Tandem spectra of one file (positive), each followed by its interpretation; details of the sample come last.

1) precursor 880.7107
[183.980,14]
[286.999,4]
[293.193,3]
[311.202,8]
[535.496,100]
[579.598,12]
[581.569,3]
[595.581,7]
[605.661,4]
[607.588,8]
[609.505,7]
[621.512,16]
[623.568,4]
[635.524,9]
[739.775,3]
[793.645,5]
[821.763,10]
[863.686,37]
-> Ion formula probably C52H99NO7P+. A better scan would help confirm this. Retention 3876 s.
Assigned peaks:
  863.686 = C52H96O7P+ (NH3 lost)

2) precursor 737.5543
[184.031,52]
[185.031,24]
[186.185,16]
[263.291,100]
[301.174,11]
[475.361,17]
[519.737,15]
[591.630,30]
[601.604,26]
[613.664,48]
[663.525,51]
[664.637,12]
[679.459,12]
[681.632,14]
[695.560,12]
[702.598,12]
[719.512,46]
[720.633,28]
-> Ion formula probably C42H78N2O6P+. A better scan would help confirm this. Retention 3881 s.

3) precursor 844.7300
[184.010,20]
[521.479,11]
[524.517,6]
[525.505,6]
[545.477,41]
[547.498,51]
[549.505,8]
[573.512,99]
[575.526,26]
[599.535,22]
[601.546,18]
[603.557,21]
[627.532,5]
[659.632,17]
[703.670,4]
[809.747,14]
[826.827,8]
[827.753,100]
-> Ion formula probably C53H98NO6+. A better scan would help confirm this. Retention 3895 s.

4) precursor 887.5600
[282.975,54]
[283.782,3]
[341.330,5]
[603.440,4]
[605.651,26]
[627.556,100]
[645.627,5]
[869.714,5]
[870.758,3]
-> Ion formula probably C47H84O13P+. A better scan would help confirm this. Retention 3898 s.

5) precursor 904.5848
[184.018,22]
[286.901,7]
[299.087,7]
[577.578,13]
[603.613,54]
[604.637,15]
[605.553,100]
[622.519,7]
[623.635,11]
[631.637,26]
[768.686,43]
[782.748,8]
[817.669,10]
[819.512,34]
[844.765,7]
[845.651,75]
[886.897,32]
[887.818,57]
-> Ion formula probably C47H87NO13P+. Retention 3905 s.

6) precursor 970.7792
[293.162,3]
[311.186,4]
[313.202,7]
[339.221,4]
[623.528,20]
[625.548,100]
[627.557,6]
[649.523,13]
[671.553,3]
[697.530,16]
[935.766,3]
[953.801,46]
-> Ion formula probably C63H104NO6+. A better scan would help confirm this. Retention 3912 s.

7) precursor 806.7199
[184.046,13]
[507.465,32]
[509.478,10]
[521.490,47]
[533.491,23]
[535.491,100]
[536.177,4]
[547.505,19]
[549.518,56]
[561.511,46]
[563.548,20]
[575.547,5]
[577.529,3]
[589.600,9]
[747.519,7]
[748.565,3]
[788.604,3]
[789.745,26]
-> Ion formula probably C50H96NO6+. A better scan would help confirm this. Retention 3930 s.

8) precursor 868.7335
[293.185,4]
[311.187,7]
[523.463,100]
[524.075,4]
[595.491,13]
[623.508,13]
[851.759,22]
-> Composition C55H98NO6+; not identified further. Retention 3931 s.

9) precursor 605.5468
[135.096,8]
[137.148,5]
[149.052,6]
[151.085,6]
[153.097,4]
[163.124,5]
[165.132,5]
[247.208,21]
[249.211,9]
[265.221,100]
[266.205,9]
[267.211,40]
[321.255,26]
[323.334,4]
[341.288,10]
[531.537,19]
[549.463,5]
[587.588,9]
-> Ion formula probably C39H73O4+. Retention 3932 s.

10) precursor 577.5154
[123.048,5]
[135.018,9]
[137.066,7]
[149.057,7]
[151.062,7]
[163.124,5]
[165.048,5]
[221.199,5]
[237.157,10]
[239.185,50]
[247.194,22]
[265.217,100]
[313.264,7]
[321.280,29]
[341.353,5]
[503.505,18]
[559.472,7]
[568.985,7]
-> Ion formula probably C37H69O4+. A better scan would help confirm this. Retention 3934 s.

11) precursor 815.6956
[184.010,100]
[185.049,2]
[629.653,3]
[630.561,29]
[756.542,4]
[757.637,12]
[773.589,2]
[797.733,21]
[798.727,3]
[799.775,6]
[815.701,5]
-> Ion formula probably C47H96N2O6P+. A better scan would help confirm this. Retention 3942 s.

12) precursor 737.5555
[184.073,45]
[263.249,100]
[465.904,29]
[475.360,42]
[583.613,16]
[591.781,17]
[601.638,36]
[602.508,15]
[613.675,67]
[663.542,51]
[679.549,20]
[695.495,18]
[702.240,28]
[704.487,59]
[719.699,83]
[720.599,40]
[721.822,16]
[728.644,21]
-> Ion formula probably C42H78N2O6P+. A better scan would help confirm this. Retention 3943 s.

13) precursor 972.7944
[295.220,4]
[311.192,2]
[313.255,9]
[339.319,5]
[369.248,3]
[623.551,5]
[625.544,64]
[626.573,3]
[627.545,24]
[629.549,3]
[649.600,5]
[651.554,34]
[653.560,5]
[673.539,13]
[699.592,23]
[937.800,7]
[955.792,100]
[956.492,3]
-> Ion formula probably C63H106NO6+. Retention 3946 s.
Assigned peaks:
  623.551 = C46H71+
  627.545 = C45H71O+
  651.554 = C40H75O6+
  673.539 = C42H73O6+
  699.592 = C48H77NO2+•
  955.792 = C63H105NO5+•

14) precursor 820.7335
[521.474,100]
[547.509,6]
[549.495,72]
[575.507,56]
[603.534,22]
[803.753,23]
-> Composition C51H98NO6+; not identified further. A better scan would help confirm this. Retention 3950 s.

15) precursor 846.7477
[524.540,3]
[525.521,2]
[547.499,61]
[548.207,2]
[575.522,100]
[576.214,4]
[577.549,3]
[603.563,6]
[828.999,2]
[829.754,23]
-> Ion formula probably C53H100NO6+. Retention 3955 s.
Assigned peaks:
  575.522 = C34H71O6+

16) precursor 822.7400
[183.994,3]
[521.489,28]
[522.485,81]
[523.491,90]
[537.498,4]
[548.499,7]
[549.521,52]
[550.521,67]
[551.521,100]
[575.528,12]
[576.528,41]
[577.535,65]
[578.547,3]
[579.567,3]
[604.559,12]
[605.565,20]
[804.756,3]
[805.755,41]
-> Ion formula probably C51H98NO6+. The selected precursor is its M+2 isotope peak. Retention 3958 s.

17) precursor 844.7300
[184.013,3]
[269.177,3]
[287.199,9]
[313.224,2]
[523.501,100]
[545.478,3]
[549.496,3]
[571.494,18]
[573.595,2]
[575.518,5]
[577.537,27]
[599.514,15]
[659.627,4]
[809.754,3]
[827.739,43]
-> Ion formula probably C53H98NO6+. A better scan would help confirm this. Retention 3959 s.

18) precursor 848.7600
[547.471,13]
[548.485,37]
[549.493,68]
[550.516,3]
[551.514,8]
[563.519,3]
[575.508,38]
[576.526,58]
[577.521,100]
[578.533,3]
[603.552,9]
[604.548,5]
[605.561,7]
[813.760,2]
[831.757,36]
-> Ion formula probably C53H100NO6+. The selected precursor is its M+2 isotope peak. Retention 3961 s.

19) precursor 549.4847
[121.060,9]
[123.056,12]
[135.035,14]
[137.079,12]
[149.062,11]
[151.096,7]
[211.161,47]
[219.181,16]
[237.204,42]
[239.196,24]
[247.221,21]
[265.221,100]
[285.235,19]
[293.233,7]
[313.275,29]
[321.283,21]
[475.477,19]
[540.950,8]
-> Composition C35H65O4+; not identified further. A better scan would help confirm this. Retention 3963 s.

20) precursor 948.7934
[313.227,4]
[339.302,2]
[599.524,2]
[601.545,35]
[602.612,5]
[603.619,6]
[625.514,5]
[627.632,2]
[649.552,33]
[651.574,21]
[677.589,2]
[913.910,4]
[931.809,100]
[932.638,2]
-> Ion formula probably C61H106NO6+. A better scan would help confirm this. Some main peaks are unassigned, so the spectrum may be mixed. Retention 3967 s.

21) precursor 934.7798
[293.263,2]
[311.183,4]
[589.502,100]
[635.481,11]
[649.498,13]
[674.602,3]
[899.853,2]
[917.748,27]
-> Ion formula probably C60H104NO6+. Retention 3969 s.
Assigned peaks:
  589.502 = C37H67NO4+•

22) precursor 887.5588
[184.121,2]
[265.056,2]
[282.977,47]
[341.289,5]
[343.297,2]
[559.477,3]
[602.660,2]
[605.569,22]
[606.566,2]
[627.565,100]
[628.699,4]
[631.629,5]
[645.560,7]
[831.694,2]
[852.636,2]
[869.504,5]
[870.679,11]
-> Likely formula C45H85O13P ([M+Na]+, ion C45H85NaO13P+). A better scan would help confirm this. Retention 3970 s.
Assigned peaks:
  627.565 = C40H76NaO3+

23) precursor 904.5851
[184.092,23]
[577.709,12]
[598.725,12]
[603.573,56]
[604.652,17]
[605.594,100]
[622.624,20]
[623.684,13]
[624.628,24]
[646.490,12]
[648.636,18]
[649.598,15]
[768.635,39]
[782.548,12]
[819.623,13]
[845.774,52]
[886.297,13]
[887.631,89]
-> Ion formula probably C47H87NO13P+. Retention 3979 s.

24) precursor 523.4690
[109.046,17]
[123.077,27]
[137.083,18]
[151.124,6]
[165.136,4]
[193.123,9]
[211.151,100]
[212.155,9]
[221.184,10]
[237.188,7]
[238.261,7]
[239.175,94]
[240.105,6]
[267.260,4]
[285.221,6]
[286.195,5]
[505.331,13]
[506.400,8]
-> Composition C33H63O4+; not identified further. A better scan would help confirm this. Retention 3983 s.

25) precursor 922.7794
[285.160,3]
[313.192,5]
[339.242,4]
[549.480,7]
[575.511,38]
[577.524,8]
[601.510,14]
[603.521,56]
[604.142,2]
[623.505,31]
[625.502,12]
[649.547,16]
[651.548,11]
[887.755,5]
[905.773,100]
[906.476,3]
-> Composition C59H104NO6+; not identified further. Retention 3985 s.

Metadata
Organism or sample type: Homo sapiens
Instrument: LTQ Orbitrap Velos
Preparation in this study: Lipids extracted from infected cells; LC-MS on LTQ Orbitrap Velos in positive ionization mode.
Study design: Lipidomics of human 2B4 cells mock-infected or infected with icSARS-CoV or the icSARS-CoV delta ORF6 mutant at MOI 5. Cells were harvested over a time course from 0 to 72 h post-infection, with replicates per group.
Sample metadata: strain: 2B4; material: cells; dose: MOI 5; treatment: mock infection; method: lipidomics, positive ionization, LTQ Orbitrap Velos; time: 36 h post-infection
Dataset: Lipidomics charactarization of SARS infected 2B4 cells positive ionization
